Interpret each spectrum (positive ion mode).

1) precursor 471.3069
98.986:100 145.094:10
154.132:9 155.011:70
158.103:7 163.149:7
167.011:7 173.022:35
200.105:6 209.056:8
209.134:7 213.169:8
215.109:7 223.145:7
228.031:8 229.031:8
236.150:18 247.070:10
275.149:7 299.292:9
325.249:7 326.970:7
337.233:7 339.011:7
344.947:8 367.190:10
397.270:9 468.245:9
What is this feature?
Ion formula C22H48O8P+; adduct and structure open. A better scan would help confirm this. Much of the strong signal is not assigned to this ion. It comes off at 380 s.

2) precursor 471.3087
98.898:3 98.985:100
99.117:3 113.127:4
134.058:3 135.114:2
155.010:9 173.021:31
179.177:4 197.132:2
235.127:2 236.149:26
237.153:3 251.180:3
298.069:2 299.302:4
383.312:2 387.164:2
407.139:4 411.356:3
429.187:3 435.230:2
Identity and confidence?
Tentatively the lipid LPG O-16:0 (C22H47O8P, [M+H]+). Estimated probability 0.63. It comes off at 377 s.
Peak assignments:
- 98.985 H4O4P+
- 155.010 C3H8O5P+
- 173.021 C3H10O6P+

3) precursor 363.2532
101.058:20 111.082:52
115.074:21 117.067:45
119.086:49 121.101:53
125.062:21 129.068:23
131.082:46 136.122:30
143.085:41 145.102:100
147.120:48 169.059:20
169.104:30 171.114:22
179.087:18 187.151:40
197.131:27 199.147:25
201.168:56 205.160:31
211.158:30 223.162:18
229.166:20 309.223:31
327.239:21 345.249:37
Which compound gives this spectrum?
Ion formula C22H35O4+; adduct and structure open. Much of the strong signal is not assigned to this ion. It comes off at 385 s.

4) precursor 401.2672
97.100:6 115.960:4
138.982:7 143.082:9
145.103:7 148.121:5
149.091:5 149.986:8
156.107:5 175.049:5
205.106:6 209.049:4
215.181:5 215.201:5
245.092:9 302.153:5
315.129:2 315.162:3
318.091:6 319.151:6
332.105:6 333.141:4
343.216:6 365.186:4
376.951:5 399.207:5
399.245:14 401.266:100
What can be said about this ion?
Tentative composition C23H38NaO4+. This ion alone may not settle the call. It comes off at 407 s.

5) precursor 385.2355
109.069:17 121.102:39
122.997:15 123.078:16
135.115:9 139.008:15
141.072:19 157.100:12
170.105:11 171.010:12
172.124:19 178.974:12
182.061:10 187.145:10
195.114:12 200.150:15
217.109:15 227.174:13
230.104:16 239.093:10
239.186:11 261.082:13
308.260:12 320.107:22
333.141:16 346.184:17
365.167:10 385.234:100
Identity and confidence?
Ion formula C22H34NaO4+; adduct and structure open. This ion alone may not settle the call. Much of the strong signal is not assigned to this ion. It comes off at 377 s.

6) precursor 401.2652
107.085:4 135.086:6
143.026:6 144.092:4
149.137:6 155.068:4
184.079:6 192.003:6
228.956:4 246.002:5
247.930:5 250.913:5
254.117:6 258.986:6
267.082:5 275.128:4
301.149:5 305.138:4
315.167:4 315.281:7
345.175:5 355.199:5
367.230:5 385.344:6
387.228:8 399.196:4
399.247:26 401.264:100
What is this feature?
Tentative composition C23H38NaO4+. It comes off at 396 s.

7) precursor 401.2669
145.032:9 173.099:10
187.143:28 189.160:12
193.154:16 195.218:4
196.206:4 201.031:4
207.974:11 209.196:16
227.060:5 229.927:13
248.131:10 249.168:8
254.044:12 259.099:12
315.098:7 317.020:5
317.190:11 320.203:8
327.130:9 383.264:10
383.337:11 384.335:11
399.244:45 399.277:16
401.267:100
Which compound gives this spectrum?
Tentative composition C23H38NaO4+. This ion alone may not settle the call. Much of the strong signal is not assigned to this ion. It comes off at 404 s.

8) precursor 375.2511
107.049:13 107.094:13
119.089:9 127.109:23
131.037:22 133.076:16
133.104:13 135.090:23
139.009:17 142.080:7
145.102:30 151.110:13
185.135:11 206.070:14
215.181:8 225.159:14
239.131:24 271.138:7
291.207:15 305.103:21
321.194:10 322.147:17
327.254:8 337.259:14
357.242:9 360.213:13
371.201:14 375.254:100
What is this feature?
Ion formula C21H36NaO4+; adduct and structure open. This ion alone may not settle the call. Much of the strong signal is not assigned to this ion. It comes off at 387 s.

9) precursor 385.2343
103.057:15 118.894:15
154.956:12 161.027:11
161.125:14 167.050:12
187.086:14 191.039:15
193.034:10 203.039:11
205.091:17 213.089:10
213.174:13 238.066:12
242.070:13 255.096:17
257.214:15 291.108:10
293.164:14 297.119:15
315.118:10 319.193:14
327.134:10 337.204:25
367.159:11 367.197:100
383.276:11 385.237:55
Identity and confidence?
Ion formula C22H34NaO4+; adduct and structure open. This ion alone may not settle the call. Much of the strong signal is not assigned to this ion. It comes off at 383 s.

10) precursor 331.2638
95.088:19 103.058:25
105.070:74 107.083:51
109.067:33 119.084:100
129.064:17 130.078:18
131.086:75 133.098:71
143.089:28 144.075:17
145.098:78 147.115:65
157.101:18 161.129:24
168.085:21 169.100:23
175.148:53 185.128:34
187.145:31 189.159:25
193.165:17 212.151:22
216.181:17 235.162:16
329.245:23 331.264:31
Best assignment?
Ion formula C22H35O2+; adduct and structure open. Much of the strong signal is not assigned to this ion. It comes off at 402 s.

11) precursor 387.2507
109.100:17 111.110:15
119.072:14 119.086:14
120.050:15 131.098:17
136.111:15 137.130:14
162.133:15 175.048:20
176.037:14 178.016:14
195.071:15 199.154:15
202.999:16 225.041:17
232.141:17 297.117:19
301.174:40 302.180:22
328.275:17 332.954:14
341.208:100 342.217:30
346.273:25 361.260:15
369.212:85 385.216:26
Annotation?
Tentative composition C22H36NaO4+. A better scan would help confirm this. Much of the strong signal is not assigned to this ion. It comes off at 397 s.

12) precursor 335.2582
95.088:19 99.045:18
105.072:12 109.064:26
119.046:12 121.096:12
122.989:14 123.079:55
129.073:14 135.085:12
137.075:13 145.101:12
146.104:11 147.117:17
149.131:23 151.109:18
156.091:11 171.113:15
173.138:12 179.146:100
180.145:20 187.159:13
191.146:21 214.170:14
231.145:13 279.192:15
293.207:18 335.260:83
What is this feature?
Tentative composition C21H35O3+. Much of the strong signal is not assigned to this ion. It comes off at 422 s.

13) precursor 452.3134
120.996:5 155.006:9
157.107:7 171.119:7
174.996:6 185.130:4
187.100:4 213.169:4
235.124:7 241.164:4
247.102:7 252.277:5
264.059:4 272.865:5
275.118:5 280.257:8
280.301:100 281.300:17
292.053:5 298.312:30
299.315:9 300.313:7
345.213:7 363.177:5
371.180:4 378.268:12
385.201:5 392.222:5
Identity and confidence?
Tentative composition C22H47NO6P+. Estimated probability 0.90. It comes off at 386 s.
Peak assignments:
- 280.301 C19H38N+
- 298.312 C19H40NO+

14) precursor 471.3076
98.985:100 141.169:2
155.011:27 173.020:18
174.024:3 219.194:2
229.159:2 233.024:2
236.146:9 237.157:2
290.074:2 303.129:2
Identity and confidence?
Tentatively the lipid LPG O-16:0 (C22H47O8P, [M+H]+). Estimated probability 0.58. It comes off at 378 s.
Peak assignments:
- 98.985 H4O4P+
- 155.011 C3H8O5P+
- 173.020 C3H10O6P+

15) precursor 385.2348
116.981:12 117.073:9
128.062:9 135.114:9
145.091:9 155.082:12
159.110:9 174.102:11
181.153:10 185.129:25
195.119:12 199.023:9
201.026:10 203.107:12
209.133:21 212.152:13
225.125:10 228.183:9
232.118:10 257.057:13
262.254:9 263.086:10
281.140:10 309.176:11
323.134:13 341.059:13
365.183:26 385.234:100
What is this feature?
Ion formula C22H34NaO4+; adduct and structure open. This ion alone may not settle the call. It comes off at 376 s.

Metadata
Organism: Oculina patagonica
MS platform: maXis
Sample: setting: 28 °C; material: coral tissue; method: C18 reversed phase, ESI positive, maXis Q-TOF; treatment: uninfected control
Study: Metabolomes from O. patagonica - V. mediterranei - V. coralliilyticus co-cultures
